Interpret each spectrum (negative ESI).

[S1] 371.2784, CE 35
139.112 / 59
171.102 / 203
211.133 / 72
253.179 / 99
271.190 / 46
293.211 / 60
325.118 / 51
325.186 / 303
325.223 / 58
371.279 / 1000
Ion C21H39O5-, likely [M-H]- of C21H40O5; structure open. The spectrum may be mixed. Retention time: 1.7 min.

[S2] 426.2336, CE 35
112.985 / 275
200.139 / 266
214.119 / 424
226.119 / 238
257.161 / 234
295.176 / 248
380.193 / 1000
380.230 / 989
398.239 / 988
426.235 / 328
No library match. No formula scored well. Mass differences fit CO to 398.239, CH2O2 to 380.230, C2H6O to 380.193. The spectrum may be mixed. Retention time: 1.7 min.

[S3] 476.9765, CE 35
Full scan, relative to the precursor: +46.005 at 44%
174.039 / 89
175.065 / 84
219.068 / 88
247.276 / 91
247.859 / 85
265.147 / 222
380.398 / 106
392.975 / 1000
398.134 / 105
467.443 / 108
Reads as inorganic or metal-containing ion. A better scan would help confirm this. Retention time: 1.8 min.

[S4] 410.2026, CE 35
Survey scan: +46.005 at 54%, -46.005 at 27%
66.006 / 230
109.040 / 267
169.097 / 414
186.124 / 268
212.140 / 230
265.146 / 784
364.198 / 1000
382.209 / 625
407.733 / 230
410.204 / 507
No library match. No formula scored well. Mass differences fit CO to 382.209, CH2O2 to 364.198. Retention time: 1.8 min.

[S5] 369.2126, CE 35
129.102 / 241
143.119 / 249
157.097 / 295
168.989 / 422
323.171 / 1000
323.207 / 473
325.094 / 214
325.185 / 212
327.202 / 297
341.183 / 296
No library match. No formula scored well. Mass differences fit CH2O2 to 323.207, C2H6O to 323.171. The spectrum may be mixed. Retention time: 1.8 min.

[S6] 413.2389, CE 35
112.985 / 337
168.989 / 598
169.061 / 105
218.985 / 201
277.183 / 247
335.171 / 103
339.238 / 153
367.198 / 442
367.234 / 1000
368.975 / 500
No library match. No formula scored well. Mass differences fit CH2O2 to 367.234, C2H6O to 367.198. The spectrum may be mixed. Retention time: 1.8 min.

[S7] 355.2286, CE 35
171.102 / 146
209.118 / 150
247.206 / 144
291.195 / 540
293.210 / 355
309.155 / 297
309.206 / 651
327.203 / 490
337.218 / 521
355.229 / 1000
Ion formula probably C20H33O5-. The selected precursor is its M+2 isotope peak. The spectrum may be mixed. Retention time: 1.8 min.

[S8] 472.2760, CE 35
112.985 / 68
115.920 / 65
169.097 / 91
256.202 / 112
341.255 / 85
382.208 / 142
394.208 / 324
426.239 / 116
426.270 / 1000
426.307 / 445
Ion formula probably C21H38N5O7-. A better scan would help confirm this. The spectrum may be mixed. Retention time: 1.8 min.
Fragment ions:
426.270 C20H36N5O5- loss of CH2O2
394.208 C18H28N5O5- loss of C3H10O2
382.208 C17H28N5O5- loss of C4H10O2
341.255 C17H33N4O3-
256.202 C13H26N3O2-
169.097 C8H13N2O2-

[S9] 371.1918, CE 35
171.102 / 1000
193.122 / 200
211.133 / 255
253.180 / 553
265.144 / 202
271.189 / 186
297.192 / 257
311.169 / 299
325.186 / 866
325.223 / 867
Ion formula probably C16H27N4O6-. The spectrum may be mixed. Retention time: 1.8 min.
Fragment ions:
325.186 C15H25N4O4- loss of CH2O2
311.169 C14H23N4O4- loss of C2H4O2
297.192 C14H25N4O3- loss of C2H2O3
211.133 C12H19O3-
193.122 C12H17O2-
171.102 C9H15O3-

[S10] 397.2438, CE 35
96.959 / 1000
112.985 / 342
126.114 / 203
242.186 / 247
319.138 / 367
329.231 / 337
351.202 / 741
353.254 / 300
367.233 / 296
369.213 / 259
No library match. No formula scored well. Mass differences fit CO2 to 353.254, C2H6O to 351.202. The spectrum may be mixed. Retention time: 1.8 min.

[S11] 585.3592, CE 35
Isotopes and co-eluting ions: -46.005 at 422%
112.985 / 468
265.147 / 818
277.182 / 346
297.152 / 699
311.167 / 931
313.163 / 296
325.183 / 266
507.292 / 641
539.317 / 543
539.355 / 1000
Ion formula probably C31H53O10-. This ion alone may not settle the call. Retention time: 1.8 min.
Fragment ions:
539.355 C30H51O8- loss of CH2O2
539.317 C29H47O9- loss of C2H6O
507.292 C28H43O8- loss of C3H10O2
325.183 C14H29O8-
313.163 C16H25O6-
297.152 C12H25O8-
277.182 C17H25O3-

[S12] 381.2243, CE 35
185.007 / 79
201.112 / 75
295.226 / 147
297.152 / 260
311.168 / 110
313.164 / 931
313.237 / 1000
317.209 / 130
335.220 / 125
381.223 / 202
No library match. No formula scored well. Mass differences fit C5H8 to 313.164. The spectrum may be mixed. Retention time: 1.8 min.

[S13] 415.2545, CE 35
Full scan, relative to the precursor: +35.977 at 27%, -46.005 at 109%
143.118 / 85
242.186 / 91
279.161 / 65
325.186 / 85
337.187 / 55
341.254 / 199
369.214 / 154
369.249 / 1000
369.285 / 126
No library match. Candidate ion formulas, none certain: C19H35N4O6- (82% of fragment height). Mass differences fit CH2O2 to 369.249, C2H6O to 369.214, C2H2O3 to 341.254. Retention time: 1.8 min.

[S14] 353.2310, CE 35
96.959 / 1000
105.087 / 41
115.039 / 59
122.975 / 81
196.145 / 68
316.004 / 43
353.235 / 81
The ion is C20H33O5-. A better scan would help confirm this. The spectrum may be mixed. Retention time: 1.8 min.

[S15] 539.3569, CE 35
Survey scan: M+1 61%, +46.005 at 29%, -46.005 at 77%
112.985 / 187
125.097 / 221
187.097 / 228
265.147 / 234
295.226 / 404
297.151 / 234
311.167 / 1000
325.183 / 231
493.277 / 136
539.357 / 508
Ion formula probably C30H51O8-. Retention time: 1.8 min.
Fragment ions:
539.357 precursor
325.183 C14H29O8-
311.167 C13H27O8-
295.226 C18H31O3-
187.097 C9H15O4-
125.097 C8H13O-

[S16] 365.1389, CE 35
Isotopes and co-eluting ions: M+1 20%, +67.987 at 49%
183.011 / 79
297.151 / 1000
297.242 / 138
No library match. Candidate ion formulas, none certain: C19H25O5S- (59% of fragment height). Retention time: 1.8 min.

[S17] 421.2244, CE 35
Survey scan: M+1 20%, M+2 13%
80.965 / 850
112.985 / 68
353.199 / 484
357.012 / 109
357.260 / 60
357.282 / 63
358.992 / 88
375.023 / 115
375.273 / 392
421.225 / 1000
Ion C20H37O7S-, likely [M-H]- of C20H38O7S; structure open. Retention time: 1.8 min.
Chance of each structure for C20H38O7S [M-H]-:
Docusate, CCCCC(CC)COC(=O)CC(C(=O)OCC(CC)CCCC)S(=O)(=O)O (26%)
1,4-dioctoxy-1,4-dioxobutane-2-sulfonic acid, CCCCCCCCOC(=O)CC(C(=O)OCCCCCCCC)S(=O)(=O)O (10%)
2,3-bis(2-ethylhexyl)-2-sulfobutanedioic acid, CCCCC(CC)CC(C(=O)O)C(CC(CC)CCCC)(C(=O)O)S(=O)(=O)O (8%)
something else (56%)
Fragment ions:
421.225 precursor
357.260 C20H37O5- loss of O2S
80.965 HO3S-

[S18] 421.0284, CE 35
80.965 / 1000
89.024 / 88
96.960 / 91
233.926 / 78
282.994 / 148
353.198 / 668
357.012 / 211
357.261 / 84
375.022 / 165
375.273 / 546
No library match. No formula scored well. Mass differences fit CH2O2 to 375.022, CH2O2 + H2O to 357.012. Retention time: 1.9 min.

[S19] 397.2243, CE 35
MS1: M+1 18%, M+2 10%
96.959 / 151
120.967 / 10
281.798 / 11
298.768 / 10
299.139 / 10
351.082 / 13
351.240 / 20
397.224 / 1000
Tentatively 2-[2-(2-dodecoxyethoxy)ethoxy]ethyl hydrogen sulfate, CCCCCCCCCCCCOCCOCCOCCOS(=O)(=O)O or a related isomer (C18H38O7S, [M-H]-). A better scan would help confirm this. Retention time: 1.9 min.
Chance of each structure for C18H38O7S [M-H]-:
2-[2-(2-dodecoxyethoxy)ethoxy]ethyl hydrogen sulfate, CCCCCCCCCCCCOCCOCCOCCOS(=O)(=O)O (56%)
something else (44%)
Fragment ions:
397.224 precursor
351.240 C17H35O7- loss of CH2S
96.959 HO4S-

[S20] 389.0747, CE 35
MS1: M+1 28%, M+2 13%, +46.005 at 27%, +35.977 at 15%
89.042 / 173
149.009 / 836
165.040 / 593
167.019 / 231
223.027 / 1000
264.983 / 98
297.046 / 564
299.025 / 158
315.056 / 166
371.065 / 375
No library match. Candidate ion formulas, none certain: C14H18N2O9P- (84% of fragment height). The first would be C14H19N2O9P as [M-H]-. Under C14H18N2O9P-: fragment formulas: 371.065 C14H16N2O8P-, 299.025 C7H12N2O9P-, 297.046 C8H14N2O8P-, 264.983 C6H6N2O8P-, 223.027 C9H8N2O3P-, 165.040 C5H9O6-, 149.009 C4H5O6-. Mass differences fit H2O to 371.065. Retention time: 2.0 min.

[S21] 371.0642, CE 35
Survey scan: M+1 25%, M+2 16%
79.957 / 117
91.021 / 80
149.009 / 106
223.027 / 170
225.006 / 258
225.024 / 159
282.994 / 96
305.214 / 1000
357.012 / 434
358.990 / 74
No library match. No formula scored well. Mass differences fit C6H10O4 to 225.006. Retention time: 2.0 min.

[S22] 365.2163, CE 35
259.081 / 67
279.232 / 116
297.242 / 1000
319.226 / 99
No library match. Candidate ion formulas, none certain: C21H33O3S- (72% of fragment height). The first would be C21H34O3S as [M-H]-. Under C21H33O3S-: assigned ions: 319.226 C20H31O3-, 279.232 C18H31O2-. The spectrum may be mixed. Retention time: 2.0 min.

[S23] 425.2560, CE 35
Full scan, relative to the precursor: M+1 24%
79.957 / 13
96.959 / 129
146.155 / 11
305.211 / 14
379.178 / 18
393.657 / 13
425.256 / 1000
Ion C20H41O7S-, likely [M-H]- of C20H42O7S; structure open. A better scan would help confirm this. Retention time: 2.0 min.
Chance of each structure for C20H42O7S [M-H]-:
2-[2-(2-tetradecoxyethoxy)ethoxy]ethyl hydrogen sulfate, CCCCCCCCCCCCCCOCCOCCOCCOS(=O)(=O)O (30%)
[2-(2-hydroxyethoxy)-3-octoxydecyl] hydrogen sulfate, CCCCCCCCOC(CCCCCCC)C(COS(=O)(=O)O)OCCO (5%)
1,1,1-triethoxytetradecan-2-yl hydrogen sulfate, CCCCCCCCCCCCC(OS(=O)(=O)O)C(OCC)(OCC)OCC (4%)
1,1,2-triethoxytetradecyl hydrogen sulfate, CCCCCCCCCCCCC(OCC)C(OCC)(OCC)OS(=O)(=O)O (3%)
1,1,2-triethoxytetradecan-2-yl hydrogen sulfate, CCCCCCCCCCCCC(OCC)(OS(=O)(=O)O)C(OCC)OCC (3%)
something else (55%)
Fragment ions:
425.256 precursor
305.211 C19H29O3-
96.959 HO4S-

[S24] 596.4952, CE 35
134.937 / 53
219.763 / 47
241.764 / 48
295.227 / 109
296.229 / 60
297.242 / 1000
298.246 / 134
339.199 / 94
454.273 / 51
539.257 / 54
Ion formula probably C36H67O6-. The selected precursor is its M+1 isotope peak. The spectrum may be mixed. Retention time: 2.1 min.

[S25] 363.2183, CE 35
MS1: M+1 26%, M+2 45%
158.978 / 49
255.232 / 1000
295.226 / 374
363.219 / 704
Ion formula probably C18H35O5S-. A better scan would help confirm this. Retention time: 2.1 min.
Chance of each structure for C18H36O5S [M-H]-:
2-hexadecanoyloxyethanesulfonic acid, CCCCCCCCCCCCCCCC(=O)OCCS(=O)(=O)O (22%)
C=C(OCC(CCCCCCCCCC)OS(=O)(=O)O)C(C)(C)C (5%)
1-hydroxyethylsulfonyl hexadecanoate, CCCCCCCCCCCCCCCC(=O)OS(=O)(=O)C(C)O (4%)
something else (69%)
Fragment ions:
363.219 precursor
295.226 C18H31O3- loss of H4O2S
255.232 C16H31O2-

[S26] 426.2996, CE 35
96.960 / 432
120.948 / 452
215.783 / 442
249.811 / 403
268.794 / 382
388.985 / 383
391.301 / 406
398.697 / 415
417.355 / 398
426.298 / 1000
The ion is C27H40NO3-. A better scan would help confirm this. Much of the strong signal is not assigned to this ion. Retention time: 2.1 min.

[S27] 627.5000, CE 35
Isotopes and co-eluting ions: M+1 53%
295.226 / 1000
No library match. Candidate ion formulas, none certain: C40H67O5- (56% of fragment height). The first would be C40H68O5 as [M-H]-. Retention time: 2.1 min.

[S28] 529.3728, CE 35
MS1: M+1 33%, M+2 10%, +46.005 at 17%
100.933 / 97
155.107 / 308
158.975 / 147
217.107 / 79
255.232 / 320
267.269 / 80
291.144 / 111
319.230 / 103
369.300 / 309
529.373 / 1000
Ion formula probably C29H53O8-. Retention time: 2.2 min.
Fragment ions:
529.373 precursor
369.300 C22H41O4-
291.144 C13H23O7-
267.269 C18H35O-
255.232 C16H31O2-
217.107 C10H17O5-
155.107 C9H15O2-

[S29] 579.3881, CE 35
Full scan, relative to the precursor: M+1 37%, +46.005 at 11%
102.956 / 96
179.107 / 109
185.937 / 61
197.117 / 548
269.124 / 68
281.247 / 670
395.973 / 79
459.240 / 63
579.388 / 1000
Ion formula probably C33H55O8-. Retention time: 2.2 min.
Fragment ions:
579.388 precursor
281.247 C18H33O2-
269.124 C10H21O8-
197.117 C11H17O3-
179.107 C11H15O2-

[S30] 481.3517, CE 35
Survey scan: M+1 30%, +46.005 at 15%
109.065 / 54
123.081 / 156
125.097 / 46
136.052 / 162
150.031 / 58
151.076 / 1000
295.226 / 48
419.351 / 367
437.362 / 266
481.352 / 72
Ion C28H49O6-, likely [M-H]- of C28H50O6; structure open. Retention time: 2.2 min.
Fragment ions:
481.352 precursor
437.362 C27H49O4- loss of CO2
419.351 C27H47O3- loss of CH2O3
295.226 C18H31O3-
151.076 C9H11O2-
125.097 C8H13O-
123.081 C8H11O-
109.065 C7H9O-

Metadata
Organism: Homo sapiens
Instrument: Obitrap ID-X Tribrid
Study design: Human tibial bone from four body donors was sampled fresh and again after skeletonisation outdoors at several post-mortem intervals. Metabolomics and lipidomics were run to find markers that separate fresh from decomposed bone and estimate the post-mortem interval.
Time: 2-10 days (fresh, pre-placement)
Decomposition stage: Fresh
Clinical group: deceased body donor
Material: tibial bone
Method: HILIC, negative ESI, metabolomics
Title: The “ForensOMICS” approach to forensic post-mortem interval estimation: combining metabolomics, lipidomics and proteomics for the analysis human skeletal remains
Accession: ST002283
